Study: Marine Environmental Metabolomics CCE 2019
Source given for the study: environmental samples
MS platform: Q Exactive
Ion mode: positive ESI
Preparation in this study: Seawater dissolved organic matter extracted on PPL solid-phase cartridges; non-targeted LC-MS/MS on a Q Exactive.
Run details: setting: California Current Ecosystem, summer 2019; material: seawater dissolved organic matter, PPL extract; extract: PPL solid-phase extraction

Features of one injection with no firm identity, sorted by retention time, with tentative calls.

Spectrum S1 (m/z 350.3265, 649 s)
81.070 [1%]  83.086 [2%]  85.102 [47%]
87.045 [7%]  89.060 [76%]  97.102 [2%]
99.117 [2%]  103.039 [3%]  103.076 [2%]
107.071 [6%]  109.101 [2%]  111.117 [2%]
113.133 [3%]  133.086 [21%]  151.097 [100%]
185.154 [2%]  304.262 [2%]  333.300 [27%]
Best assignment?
[M+NH4]+ of C19H40O4; a weak lead is 2-[2-(2-tridecoxyethoxy)ethoxy]ethanol, CCCCCCCCCCCCCOCCOCCOCCO or something close to it. Likely class: Organooxygen compounds.
Possible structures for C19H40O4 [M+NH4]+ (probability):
  2-[2-(2-tridecoxyethoxy)ethoxy]ethanol, CCCCCCCCCCCCCOCCOCCOCCO, p=0.57
  other, p=0.43
Peak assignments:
  85.102: C6H13+
  87.045: C4H7O2+
  107.071: C4H11O3+
  151.097: C6H15O4+
  333.300: C19H41O4+ loss of NH3

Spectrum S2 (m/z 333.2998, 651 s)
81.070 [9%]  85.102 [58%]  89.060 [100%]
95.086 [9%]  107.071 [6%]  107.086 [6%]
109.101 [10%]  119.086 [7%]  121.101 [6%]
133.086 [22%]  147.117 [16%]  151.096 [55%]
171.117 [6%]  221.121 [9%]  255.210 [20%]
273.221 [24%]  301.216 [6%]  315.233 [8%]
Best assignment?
[M+H]+ of C19H40O4; a weak lead is 2-[2-(2-tridecoxyethoxy)ethoxy]ethanol, CCCCCCCCCCCCCOCCOCCOCCO or something close to it. Likely class: Organooxygen compounds.
Possible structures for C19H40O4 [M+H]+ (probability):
  2-[2-(2-tridecoxyethoxy)ethoxy]ethanol, CCCCCCCCCCCCCOCCOCCOCCO, p=0.27
  other, p=0.73
Peak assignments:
  81.070: C6H9+
  85.102: C6H13+
  95.086: C7H11+
  107.071: C4H11O3+
  107.086: C8H11+
  109.101: C8H13+
  119.086: C9H11+
  121.101: C9H13+
  147.117: C11H15+
  151.096: C6H15O4+

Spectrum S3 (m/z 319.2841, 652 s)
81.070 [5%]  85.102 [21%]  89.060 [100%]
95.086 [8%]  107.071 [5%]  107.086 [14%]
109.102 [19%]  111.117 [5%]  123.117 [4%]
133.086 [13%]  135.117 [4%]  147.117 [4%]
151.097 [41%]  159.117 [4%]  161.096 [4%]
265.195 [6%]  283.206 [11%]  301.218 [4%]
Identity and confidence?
[M+H]+ of C18H38O4; probably Triethylene Glycol Monododecyl Ether, CCCCCCCCCCCCOCCOCCOCCO or a near isomer. Likely class: Organooxygen compounds.
Possible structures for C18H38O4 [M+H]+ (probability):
  Triethylene Glycol Monododecyl Ether, CCCCCCCCCCCCOCCOCCOCCO, p=0.75
  other, p=0.25
Peak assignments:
  81.070: C6H9+
  85.102: C6H13+
  95.086: C7H11+
  107.071: C4H11O3+
  107.086: C8H11+
  109.102: C8H13+
  111.117: C8H15+
  123.117: C9H15+
  151.097: C6H15O4+

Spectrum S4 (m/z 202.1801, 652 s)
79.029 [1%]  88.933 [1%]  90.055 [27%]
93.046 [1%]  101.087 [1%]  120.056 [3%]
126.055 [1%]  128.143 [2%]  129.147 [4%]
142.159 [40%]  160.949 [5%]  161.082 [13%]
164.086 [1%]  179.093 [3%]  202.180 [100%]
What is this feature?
Ion C11H24NO2+, likely [M+H]+ of C11H23NO2; structure open. Likely class: Carboxylic acids and derivatives. A better scan would help confirm this.
Possible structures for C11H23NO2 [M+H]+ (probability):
  CCCCCC(CC)NC(C)C(=O)O, p=0.20
  3-(octylamino)propanoic acid, CCCCCCCCNCCC(=O)O, p=0.03
  other, p=0.77
Peak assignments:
  90.055: C3H8NO2+
  128.143: C8H18N+ loss of C3H6O2
  142.159: C9H20N+ loss of C2H4O2
  202.180: C11H24NO2+ precursor

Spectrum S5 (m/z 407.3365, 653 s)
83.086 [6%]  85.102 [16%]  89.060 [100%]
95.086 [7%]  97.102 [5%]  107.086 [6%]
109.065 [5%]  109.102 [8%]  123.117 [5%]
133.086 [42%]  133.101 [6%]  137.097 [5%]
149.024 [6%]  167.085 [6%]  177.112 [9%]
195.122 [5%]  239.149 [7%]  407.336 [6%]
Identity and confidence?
[M+H]+ of C22H46O6; a weak lead is Laureth-5, CCCCCCCCCCCCOCCOCCOCCOCCOCCO or something close to it. Likely class: Organooxygen compounds.
Possible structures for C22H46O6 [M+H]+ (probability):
  Laureth-5, CCCCCCCCCCCCOCCOCCOCCOCCOCCO, p=0.23
  other, p=0.77
Peak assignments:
  83.086: C6H11+
  85.102: C6H13+
  95.086: C7H11+
  97.102: C7H13+
  107.086: C8H11+
  109.065: C7H9O+
  109.102: C8H13+
  123.117: C9H15+
  133.101: C10H13+
  137.097: C9H13O+
  239.149: C10H23O6+
  407.336: C22H47O6+ precursor

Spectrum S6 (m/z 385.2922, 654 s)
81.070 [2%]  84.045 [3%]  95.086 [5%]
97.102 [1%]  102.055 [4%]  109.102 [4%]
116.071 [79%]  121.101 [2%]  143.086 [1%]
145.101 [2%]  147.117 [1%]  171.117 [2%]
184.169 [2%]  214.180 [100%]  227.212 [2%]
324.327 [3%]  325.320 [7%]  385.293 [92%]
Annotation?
Composition C20H42NaO5+; not identified further. This ion alone may not settle the call. Much of the strong signal is not assigned to this ion.

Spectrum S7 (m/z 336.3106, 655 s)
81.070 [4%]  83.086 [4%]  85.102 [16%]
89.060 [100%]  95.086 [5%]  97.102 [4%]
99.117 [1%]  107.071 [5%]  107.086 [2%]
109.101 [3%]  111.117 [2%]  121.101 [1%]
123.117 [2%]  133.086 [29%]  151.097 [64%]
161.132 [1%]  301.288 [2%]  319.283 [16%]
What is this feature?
[M+NH4]+ of C18H38O4; probably Triethylene Glycol Monododecyl Ether, CCCCCCCCCCCCOCCOCCOCCO or a near isomer. Likely class: Organooxygen compounds.
Possible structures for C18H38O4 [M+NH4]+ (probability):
  Triethylene Glycol Monododecyl Ether, CCCCCCCCCCCCOCCOCCOCCO, p=0.72
  2-[2-[2-(10-methylundecoxy)ethoxy]ethoxy]ethanol, CC(C)CCCCCCCCCOCCOCCOCCO, p=0.06
  2-[2-[2-(3-methylundecoxy)ethoxy]ethoxy]ethanol, CCCCCCCCC(C)CCOCCOCCOCCO, p=0.05
  2-[2-[2-(9-methylundecoxy)ethoxy]ethoxy]ethanol, CCC(C)CCCCCCCCOCCOCCOCCO, p=0.04
  2-[2-[2-(5-methylundecoxy)ethoxy]ethoxy]ethanol, CCCCCCC(C)CCCCOCCOCCOCCO, p=0.03
  other, p=0.10
Peak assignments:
  81.070: C6H9+
  85.102: C6H13+
  95.086: C7H11+
  97.102: C7H13+
  107.071: C4H11O3+
  151.097: C6H15O4+

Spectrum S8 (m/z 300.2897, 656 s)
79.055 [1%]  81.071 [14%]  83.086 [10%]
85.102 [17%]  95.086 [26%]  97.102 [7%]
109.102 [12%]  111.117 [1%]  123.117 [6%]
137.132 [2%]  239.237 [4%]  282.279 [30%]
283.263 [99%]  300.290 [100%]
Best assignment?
[M+H]+ of C18H37NO2; probably Palmitoylethanolamide, CCCCCCCCCCCCCCCC(=O)NCCO or a near isomer. Likely class: Organonitrogen compounds.
Possible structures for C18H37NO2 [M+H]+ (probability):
  Palmitoylethanolamide, CCCCCCCCCCCCCCCC(=O)NCCO, p=0.76
  2-aminoethyl hexadecanoate, CCCCCCCCCCCCCCCC(=O)OCCN, p=0.04
  other, p=0.20
Peak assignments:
  81.071: C6H9+
  83.086: C6H11+
  85.102: C6H13+
  95.086: C7H11+
  97.102: C7H13+
  109.102: C8H13+
  123.117: C9H15+
  282.279: C18H36NO+ loss of H2O
  283.263: C18H35O2+ loss of NH3
  300.290: C18H38NO2+ precursor

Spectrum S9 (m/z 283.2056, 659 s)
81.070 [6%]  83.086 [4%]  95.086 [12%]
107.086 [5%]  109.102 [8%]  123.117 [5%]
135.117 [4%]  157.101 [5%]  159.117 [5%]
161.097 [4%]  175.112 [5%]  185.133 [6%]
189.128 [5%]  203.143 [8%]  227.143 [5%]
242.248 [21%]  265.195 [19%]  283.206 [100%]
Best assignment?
Composition C20H27O+; not identified further.
Peak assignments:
  81.070: C6H9+
  83.086: C6H11+
  95.086: C7H11+
  107.086: C8H11+
  109.102: C8H13+
  123.117: C9H15+
  135.117: C10H15+
  157.101: C12H13+
  159.117: C12H15+
  161.097: C11H13O+
  175.112: C12H15O+
  185.133: C14H17+ loss of C6H10O
  189.128: C13H17O+ loss of C7H10
  203.143: C14H19O+ loss of C6H8
  227.143: C16H19O+ loss of C4H8
  283.206: C20H27O+ precursor

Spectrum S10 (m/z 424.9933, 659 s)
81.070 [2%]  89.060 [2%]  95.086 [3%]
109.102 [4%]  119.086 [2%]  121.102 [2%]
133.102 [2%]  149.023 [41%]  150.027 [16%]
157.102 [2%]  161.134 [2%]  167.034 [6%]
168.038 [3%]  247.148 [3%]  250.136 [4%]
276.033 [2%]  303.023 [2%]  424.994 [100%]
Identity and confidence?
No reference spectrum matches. Formula: undetermined. Low-mass fragments fit 149.023 C8H5O3+, 109.102 C8H13+, 95.086 C7H11+, 81.070 C6H9+.

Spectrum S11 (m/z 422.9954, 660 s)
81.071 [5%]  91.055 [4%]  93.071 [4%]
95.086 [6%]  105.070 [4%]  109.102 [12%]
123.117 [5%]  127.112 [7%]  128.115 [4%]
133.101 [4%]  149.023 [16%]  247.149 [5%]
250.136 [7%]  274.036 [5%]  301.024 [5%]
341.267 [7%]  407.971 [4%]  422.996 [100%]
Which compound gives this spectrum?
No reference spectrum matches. Formula: undetermined. Low-mass fragments fit 133.101 C10H13+, 127.112 C8H15O+, 123.117 C9H15+, 109.102 C8H13+, 105.070 C8H9+, 95.086 C7H11+, 93.071 C7H9+, 91.055 C7H7+, 81.071 C6H9+.

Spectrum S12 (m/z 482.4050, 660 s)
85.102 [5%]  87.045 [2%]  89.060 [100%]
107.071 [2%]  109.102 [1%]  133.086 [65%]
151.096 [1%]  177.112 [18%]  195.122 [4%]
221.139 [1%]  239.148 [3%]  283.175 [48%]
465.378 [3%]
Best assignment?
Ion C25H56NO7+, likely [M+NH4]+ of C25H52O7; structure open. Likely class: Organooxygen compounds.
Possible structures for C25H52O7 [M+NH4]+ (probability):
  CCCCCCCCCCCCCOCCOCCOCCOCCOCCOCCO, p=0.27
  CCCCCCCCCCCC(C)OCCOCCOCCOCCOCCOCCO (in silico), p=0.08
  other, p=0.65
Peak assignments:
  85.102: C6H13+
  283.175: C12H27O7+

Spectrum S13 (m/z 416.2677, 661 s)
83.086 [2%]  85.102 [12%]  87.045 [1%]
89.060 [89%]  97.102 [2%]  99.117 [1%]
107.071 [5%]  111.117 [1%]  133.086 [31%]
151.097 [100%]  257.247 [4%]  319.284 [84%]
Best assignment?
[M+NH4]+ of C18H38O7S; probably 2-[2-(2-dodecoxyethoxy)ethoxy]ethyl hydrogen sulfate, CCCCCCCCCCCCOCCOCCOCCOS(=O)(=O)O or a near isomer. Likely class: Organic sulfuric acids and derivatives.
Possible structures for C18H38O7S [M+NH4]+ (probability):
  2-[2-(2-dodecoxyethoxy)ethoxy]ethyl hydrogen sulfate, CCCCCCCCCCCCOCCOCCOCCOS(=O)(=O)O, p=0.70
  other, p=0.30
Peak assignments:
  85.102: C6H13+
  89.060: C4H9O2+
  107.071: C4H11O3+
  133.086: C6H13O3+
  151.097: C6H15O4+

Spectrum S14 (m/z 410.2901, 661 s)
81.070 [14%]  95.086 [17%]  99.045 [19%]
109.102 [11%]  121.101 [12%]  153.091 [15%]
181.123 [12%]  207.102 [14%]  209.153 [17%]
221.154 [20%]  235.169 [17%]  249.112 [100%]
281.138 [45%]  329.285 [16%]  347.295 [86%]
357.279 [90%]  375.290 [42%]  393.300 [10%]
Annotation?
Best ion formula, uncertain: C23H40NO5+. A better scan would help confirm this.

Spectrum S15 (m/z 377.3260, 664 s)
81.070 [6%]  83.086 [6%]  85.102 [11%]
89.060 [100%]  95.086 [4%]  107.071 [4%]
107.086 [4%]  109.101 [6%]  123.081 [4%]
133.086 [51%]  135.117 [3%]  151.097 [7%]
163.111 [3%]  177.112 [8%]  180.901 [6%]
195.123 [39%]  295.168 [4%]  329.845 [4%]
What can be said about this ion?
[M+H]+ of C21H44O5; a weak lead is 2-[2-[2-(2-tridecoxyethoxy)ethoxy]ethoxy]ethanol, CCCCCCCCCCCCCOCCOCCOCCOCCO or something close to it. Likely class: Organooxygen compounds.
Possible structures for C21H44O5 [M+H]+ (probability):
  2-[2-[2-(2-tridecoxyethoxy)ethoxy]ethoxy]ethanol, CCCCCCCCCCCCCOCCOCCOCCOCCO, p=0.61
  other, p=0.39
Peak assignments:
  81.070: C6H9+
  83.086: C6H11+
  85.102: C6H13+
  95.086: C7H11+
  107.086: C8H11+
  109.101: C8H13+
  123.081: C8H11O+
  151.097: C6H15O4+
  195.123: C8H19O5+

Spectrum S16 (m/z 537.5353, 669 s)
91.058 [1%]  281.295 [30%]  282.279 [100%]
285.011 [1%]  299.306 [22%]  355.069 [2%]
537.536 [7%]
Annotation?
Composition C34H69N2O2+; not identified further.

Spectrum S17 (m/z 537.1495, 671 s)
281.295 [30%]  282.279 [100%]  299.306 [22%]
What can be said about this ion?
Reads as siloxane background ion. A better scan would help confirm this.

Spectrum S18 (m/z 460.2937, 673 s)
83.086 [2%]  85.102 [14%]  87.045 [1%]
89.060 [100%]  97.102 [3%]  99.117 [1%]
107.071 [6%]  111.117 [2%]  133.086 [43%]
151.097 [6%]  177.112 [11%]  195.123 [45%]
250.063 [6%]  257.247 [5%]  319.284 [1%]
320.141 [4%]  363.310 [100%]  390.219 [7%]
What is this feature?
Composition C20H46NO8S+; not identified further. Likely class: Organic sulfuric acids and derivatives.
Peak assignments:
  85.102: C6H13+
  89.060: C4H9O2+
  107.071: C4H11O3+
  133.086: C6H13O3+
  151.097: C6H15O4+
  177.112: C8H17O4+
  195.123: C8H19O5+

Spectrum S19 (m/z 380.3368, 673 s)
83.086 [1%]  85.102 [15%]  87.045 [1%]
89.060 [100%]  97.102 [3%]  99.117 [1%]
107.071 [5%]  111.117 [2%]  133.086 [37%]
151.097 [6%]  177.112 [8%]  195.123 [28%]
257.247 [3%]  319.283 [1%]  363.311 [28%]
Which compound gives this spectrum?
[M+NH4]+ of C20H42O5; probably 3,6,9,12-Tetraoxatetracosan-1-ol, CCCCCCCCCCCCOCCOCCOCCOCCO or a near isomer. Likely class: Organooxygen compounds.
Possible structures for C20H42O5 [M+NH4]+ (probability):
  3,6,9,12-Tetraoxatetracosan-1-ol, CCCCCCCCCCCCOCCOCCOCCOCCO, p=0.83
  2-[2-[2-[2-(3-methylundecoxy)ethoxy]ethoxy]ethoxy]ethanol, CCCCCCCCC(C)CCOCCOCCOCCOCCO, p=0.06
  other, p=0.11
Peak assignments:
  85.102: C6H13+
  107.071: C4H11O3+
  151.097: C6H15O4+
  195.123: C8H19O5+
  363.311: C20H43O5+ loss of NH3

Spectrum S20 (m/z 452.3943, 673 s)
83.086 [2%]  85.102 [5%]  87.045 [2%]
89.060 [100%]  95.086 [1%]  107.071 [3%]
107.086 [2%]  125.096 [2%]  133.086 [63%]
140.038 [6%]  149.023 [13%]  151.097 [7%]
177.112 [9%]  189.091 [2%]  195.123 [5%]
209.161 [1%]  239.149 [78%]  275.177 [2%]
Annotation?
[M+NH4]+ of C24H50O6; probably CCCCCCCCCCCCCCOCCOCCOCCOCCOCCO or a near isomer. Likely class: Organooxygen compounds.
Possible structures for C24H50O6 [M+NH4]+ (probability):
  CCCCCCCCCCCCCCOCCOCCOCCOCCOCCO, p=0.74
  other, p=0.26
Peak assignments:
  85.102: C6H13+
  151.097: C6H15O4+
  195.123: C8H19O5+
  239.149: C10H23O6+

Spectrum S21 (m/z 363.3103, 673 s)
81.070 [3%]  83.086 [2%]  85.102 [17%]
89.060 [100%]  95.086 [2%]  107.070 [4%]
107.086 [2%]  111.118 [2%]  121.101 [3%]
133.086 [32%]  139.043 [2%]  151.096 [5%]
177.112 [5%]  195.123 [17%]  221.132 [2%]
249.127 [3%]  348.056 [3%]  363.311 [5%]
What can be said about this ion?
[M+H]+ of C20H42O5; a weak lead is 3,6,9,12-Tetraoxatetracosan-1-ol, CCCCCCCCCCCCOCCOCCOCCOCCO or something close to it. Likely class: Organooxygen compounds.
Possible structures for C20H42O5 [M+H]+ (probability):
  3,6,9,12-Tetraoxatetracosan-1-ol, CCCCCCCCCCCCOCCOCCOCCOCCO, p=0.30
  2-[2-[2-[2-(3-methylundecoxy)ethoxy]ethoxy]ethoxy]ethanol, CCCCCCCCC(C)CCOCCOCCOCCOCCO, p=0.03
  other, p=0.67
Peak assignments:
  85.102: C6H13+
  151.096: C6H15O4+
  195.123: C8H19O5+
  363.311: C20H43O5+ precursor

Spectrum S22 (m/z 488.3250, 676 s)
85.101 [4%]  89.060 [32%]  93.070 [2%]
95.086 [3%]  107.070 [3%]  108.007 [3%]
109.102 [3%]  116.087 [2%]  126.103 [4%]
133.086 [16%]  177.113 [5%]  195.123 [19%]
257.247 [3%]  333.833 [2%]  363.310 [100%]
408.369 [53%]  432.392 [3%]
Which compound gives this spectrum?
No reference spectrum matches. Formula: undetermined. Mass differences fit SO3 to 408.369. Low-mass fragments fit 133.086 C6H13O3+, 89.060 C4H9O2+.

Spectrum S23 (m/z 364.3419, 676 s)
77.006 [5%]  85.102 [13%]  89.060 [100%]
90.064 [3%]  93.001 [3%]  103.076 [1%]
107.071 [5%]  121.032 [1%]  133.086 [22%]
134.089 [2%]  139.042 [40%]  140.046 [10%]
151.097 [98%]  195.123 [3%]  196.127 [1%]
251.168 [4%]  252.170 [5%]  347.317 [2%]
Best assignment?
[M+NH4]+ of C20H42O4; a weak lead is 2-[2-(2-tetradecoxyethoxy)ethoxy]ethanol, CCCCCCCCCCCCCCOCCOCCOCCO or something close to it. Likely class: Organooxygen compounds.
Possible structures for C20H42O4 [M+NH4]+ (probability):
  2-[2-(2-tetradecoxyethoxy)ethoxy]ethanol, CCCCCCCCCCCCCCOCCOCCOCCO, p=0.52
  2-[2-(2-tetradecan-2-yloxyethoxy)ethoxy]ethanol, CCCCCCCCCCCCC(C)OCCOCCOCCO, p=0.07
  other, p=0.41
Peak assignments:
  85.102: C6H13+
  107.071: C4H11O3+
  151.097: C6H15O4+

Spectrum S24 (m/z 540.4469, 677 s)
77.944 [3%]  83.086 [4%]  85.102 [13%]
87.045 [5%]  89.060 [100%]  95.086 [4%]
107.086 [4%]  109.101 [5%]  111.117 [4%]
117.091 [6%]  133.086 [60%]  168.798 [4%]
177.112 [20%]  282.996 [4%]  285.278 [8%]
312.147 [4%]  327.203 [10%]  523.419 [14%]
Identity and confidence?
[M+NH4]+ of C28H58O8; a weak lead is CCCCCCCCCCCCCCOCCOCCOCCOCCOCCOCCOCCO or something close to it. Likely class: Organooxygen compounds.
Possible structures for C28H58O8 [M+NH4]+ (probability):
  CCCCCCCCCCCCCCOCCOCCOCCOCCOCCOCCOCCO, p=0.58
  other, p=0.42
Peak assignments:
  85.102: C6H13+
  87.045: C4H7O2+
  95.086: C7H11+
  109.101: C8H13+
  117.091: C6H13O2+
  327.203: C14H31O8+

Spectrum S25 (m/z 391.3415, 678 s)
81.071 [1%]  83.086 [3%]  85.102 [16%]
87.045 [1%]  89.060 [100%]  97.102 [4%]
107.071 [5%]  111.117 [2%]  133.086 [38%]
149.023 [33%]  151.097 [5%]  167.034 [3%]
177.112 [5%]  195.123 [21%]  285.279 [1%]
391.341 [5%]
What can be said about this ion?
[M+H]+ of C22H46O5; probably 2-[2-[2-(2-tetradecoxyethoxy)ethoxy]ethoxy]ethanol, CCCCCCCCCCCCCCOCCOCCOCCOCCO or a near isomer. Likely class: Organooxygen compounds.
Possible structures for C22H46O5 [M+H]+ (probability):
  2-[2-[2-(2-tetradecoxyethoxy)ethoxy]ethoxy]ethanol, CCCCCCCCCCCCCCOCCOCCOCCOCCO, p=0.71
  other, p=0.29
Peak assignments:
  85.102: C6H13+
  97.102: C7H13+
  107.071: C4H11O3+
  151.097: C6H15O4+
  195.123: C8H19O5+
  391.341: C22H47O5+ precursor
